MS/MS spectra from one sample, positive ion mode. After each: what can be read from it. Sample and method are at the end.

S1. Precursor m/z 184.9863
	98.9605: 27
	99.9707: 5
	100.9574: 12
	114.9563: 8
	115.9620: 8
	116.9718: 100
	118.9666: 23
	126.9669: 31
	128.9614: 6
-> Likely inorganic or metal-containing ion. Retention time: 10.9 min.

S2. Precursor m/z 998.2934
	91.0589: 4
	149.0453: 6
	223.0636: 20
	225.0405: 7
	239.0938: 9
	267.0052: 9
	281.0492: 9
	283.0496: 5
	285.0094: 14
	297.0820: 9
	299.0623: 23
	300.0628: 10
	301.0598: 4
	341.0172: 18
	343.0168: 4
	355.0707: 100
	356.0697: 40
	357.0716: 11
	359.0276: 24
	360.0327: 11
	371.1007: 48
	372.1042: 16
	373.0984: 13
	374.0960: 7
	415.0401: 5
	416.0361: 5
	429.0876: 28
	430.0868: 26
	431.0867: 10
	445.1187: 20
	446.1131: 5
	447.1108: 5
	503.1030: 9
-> Likely siloxane background ion. Retention time: 11.4 min.

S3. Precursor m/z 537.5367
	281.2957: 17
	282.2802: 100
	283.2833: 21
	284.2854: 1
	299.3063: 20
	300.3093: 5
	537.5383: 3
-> Tentatively N-[2-(hexadecanoylamino)ethyl]hexadecanamide, CCCCCCCCCCCCCCCC(=O)NCCNC(=O)CCCCCCCCCCCCCCC or a related isomer (C34H68N2O2, [M+H]+). Class: Fatty Acyls. Retention time: 11.4 min.
Structure candidates for C34H68N2O2 [M+H]+, most likely first: 68% N-[2-(hexadecanoylamino)ethyl]hexadecanamide, CCCCCCCCCCCCCCCC(=O)NCCNC(=O)CCCCCCCCCCCCCCC | 32% something else
Fragment ions: m/z 537.5383 precursor | m/z 299.3063 C18H39N2O+ | m/z 282.2802 C18H36NO+ | m/z 281.2957 C18H37N2+

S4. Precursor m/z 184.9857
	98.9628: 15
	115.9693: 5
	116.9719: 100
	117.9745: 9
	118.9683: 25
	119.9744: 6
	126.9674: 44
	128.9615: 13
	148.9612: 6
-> Likely inorganic or metal-containing ion. Retention time: 11.5 min.

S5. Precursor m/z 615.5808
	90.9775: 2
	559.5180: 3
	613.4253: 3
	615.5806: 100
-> The ion is C38H76N2NaO2+. Another ion of the same compound would help confirm this. Retention time: 11.8 min.

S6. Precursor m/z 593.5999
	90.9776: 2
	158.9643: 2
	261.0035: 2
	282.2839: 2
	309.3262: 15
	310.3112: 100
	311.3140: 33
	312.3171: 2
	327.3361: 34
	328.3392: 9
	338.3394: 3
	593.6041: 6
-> [M+H]+ of C38H76N2O2; probably CCCCCCCCCCCCCCCCCC(=O)NCCNC(=O)CCCCCCCCCCCCCCCCC or a near isomer. Class: Fatty Acyls. Retention time: 11.9 min.
Structure candidates for C38H76N2O2 [M+H]+, most likely first: 75% CCCCCCCCCCCCCCCCCC(=O)NCCNC(=O)CCCCCCCCCCCCCCCCC | 25% something else
Fragment ions: m/z 593.6041 precursor | m/z 327.3361 C20H43N2O+ | m/z 310.3112 C20H40NO+ | m/z 309.3262 C20H41N2+

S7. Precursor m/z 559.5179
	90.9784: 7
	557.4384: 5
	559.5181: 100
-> Likely inorganic or metal-containing ion. A better scan would help confirm this. Retention time: 12.0 min.

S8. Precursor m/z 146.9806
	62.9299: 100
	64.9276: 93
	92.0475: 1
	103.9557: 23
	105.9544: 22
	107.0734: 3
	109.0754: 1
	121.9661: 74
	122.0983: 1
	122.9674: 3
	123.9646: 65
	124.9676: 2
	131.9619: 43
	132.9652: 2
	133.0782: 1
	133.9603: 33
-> Likely inorganic or metal-containing ion. Retention time: 12.1 min.

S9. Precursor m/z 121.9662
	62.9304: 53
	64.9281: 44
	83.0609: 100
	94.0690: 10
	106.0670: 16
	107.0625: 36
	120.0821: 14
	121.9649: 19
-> Likely inorganic or metal-containing ion. Retention time: 12.1 min.

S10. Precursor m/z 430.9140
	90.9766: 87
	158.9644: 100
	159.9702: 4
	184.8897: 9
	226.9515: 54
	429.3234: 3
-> Reads as salt cluster ion (C6H6O12Na7+). Retention time: 12.2 min.

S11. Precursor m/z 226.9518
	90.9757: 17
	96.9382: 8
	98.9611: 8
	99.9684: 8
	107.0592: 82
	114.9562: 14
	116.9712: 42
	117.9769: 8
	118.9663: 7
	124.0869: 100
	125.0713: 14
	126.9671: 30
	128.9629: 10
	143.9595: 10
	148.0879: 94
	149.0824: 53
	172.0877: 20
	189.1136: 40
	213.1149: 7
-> Likely inorganic or metal-containing ion. A better scan would help confirm this. Retention time: 12.2 min.

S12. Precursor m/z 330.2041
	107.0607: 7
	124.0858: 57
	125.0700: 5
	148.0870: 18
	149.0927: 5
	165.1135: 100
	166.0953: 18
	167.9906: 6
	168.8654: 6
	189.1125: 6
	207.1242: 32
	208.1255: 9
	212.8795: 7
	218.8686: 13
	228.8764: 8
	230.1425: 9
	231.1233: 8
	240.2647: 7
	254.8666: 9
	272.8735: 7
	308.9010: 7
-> Fragments with one fitting formula: 165.1135 C8H13N4+, 107.0607 C6H7N2+. Retention time: 12.2 min.

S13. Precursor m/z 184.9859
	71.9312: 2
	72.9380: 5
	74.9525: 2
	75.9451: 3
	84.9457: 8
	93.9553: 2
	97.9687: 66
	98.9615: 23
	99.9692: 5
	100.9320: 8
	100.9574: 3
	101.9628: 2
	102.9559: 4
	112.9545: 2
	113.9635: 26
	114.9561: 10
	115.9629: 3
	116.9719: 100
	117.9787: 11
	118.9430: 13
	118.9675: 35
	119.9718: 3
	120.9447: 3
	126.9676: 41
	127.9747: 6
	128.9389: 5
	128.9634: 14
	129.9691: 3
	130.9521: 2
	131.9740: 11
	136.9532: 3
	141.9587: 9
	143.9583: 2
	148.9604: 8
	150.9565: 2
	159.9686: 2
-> Likely inorganic or metal-containing ion. Retention time: 12.3 min.

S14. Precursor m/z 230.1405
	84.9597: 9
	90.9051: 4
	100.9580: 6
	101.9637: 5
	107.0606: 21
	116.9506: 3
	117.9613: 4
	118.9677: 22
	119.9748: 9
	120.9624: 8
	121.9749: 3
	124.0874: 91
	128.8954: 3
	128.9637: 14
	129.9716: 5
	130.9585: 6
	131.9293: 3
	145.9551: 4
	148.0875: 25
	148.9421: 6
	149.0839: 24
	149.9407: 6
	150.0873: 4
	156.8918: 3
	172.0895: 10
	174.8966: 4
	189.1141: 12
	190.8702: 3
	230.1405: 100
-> Ion formula probably C12H16N5+. A better scan would help confirm this. Retention time: 12.3 min.
Fragment ions: m/z 230.1405 precursor | m/z 189.1141 C10H13N4+ (loss of C2H3N) | m/z 148.0875 C8H10N3+ (loss of C4H6N2) | m/z 124.0874 C6H10N3+ (loss of C6H6N2) | m/z 107.0606 C6H7N2+ (loss of C6H9N3)

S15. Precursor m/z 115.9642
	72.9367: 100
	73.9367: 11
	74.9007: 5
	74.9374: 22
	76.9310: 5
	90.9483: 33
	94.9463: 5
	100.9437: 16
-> Likely inorganic or metal-containing ion. Retention time: 12.3 min.

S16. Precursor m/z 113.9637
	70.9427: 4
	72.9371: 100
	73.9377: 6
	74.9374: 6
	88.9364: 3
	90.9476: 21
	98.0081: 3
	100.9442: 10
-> Likely inorganic or metal-containing ion. Retention time: 12.3 min.

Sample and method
Organism: Acinonyx jubatus
Mass spectrometer: maXis
Treatment: beef-only diet
Material: feces
Extract: 50% methanol
Method: C18 UHPLC, maXis Q-TOF, positive mode
Title: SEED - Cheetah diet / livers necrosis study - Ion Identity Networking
